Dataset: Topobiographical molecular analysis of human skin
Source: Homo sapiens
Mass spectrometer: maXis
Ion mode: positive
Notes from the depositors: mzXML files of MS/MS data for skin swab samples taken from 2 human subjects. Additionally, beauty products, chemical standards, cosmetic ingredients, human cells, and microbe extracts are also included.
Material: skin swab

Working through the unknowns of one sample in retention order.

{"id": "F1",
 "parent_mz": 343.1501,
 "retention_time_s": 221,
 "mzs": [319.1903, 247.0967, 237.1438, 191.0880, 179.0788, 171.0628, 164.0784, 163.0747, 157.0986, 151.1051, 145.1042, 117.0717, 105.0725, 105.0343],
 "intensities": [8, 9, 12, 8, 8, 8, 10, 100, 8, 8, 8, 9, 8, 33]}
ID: [M+H]+ of C20H22O5; a weak lead is Di(propylene glycol) dibenzoate, CC(COCC(C)OC(=O)c1ccccc1)OC(=O)c1ccccc1 or something close to it. A better scan would help confirm this. (p = 0.67).
Peak formulas, by exact mass: m/z 247.0967 C14H15O4+; m/z 191.0880 C8H15O5+; m/z 171.0628 C8H11O4+; m/z 163.0747 C10H11O2+; m/z 157.0986 C12H13+; m/z 105.0343 C7H5O+
Possible structures for C20H22O5 [M+H]+ (probability): 0.35 Di(propylene glycol) dibenzoate, CC(COCC(C)OC(=O)c1ccccc1)OC(=O)c1ccccc1; 0.05 3-(3-benzoyloxypropoxy)propyl benzoate, O=C(OCCCOCCCOC(=O)c1ccccc1)c1ccccc1; 0.05 2-(2-benzoyloxypropoxy)propyl benzoate, CC(COC(=O)c1ccccc1)OCC(C)OC(=O)c1ccccc1; 0.03 3-(2-benzoyloxypropoxy)propyl benzoate, CC(COCCCOC(=O)c1ccccc1)OC(=O)c1ccccc1; 0.52 something else

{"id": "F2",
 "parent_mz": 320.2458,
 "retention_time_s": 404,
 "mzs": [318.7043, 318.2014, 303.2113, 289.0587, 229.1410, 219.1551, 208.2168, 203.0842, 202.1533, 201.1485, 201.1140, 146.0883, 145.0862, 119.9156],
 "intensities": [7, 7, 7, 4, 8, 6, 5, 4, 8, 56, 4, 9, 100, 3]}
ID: Likely formula C16H30O5 ([M+NH4]+, ion C16H34NO5+). A better scan would help confirm this. (p = 0.78).
Peak formulas, by exact mass: m/z 303.2113 C16H31O5+; m/z 201.1485 C11H21O3+; m/z 145.0862 C7H13O3+
Possible structures for C16H30O5 [M+NH4]+ (probability): 0.33 dibutyl 2-butoxybutanedioate, CCCCOC(=O)CC(OCCCC)C(=O)OCCCC; 0.05 dibutyl 2-butyl-2-hydroxybutanedioate, CCCCOC(=O)CC(O)(CCCC)C(=O)OCCCC; 0.03 bis(2-methylpropyl) 2-(2-methylpropoxy)butanedioate, CC(C)COC(=O)CC(OCC(C)C)C(=O)OCC(C)C; 0.59 something else

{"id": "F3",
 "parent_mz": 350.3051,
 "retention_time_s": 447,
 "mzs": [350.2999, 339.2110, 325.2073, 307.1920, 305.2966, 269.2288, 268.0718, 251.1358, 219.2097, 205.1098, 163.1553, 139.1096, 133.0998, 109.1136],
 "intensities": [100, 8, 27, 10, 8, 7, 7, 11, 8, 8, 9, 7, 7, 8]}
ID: Tentative composition C20H41NNaO2+. This ion alone may not settle the call.

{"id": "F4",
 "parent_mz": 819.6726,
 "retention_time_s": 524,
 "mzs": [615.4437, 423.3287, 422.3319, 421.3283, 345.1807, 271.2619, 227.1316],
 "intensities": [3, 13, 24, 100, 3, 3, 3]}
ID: Tentative composition C48H92NaO8+. (p = 0.73).
Peak formulas, by exact mass: m/z 423.3287 C22H47O7+
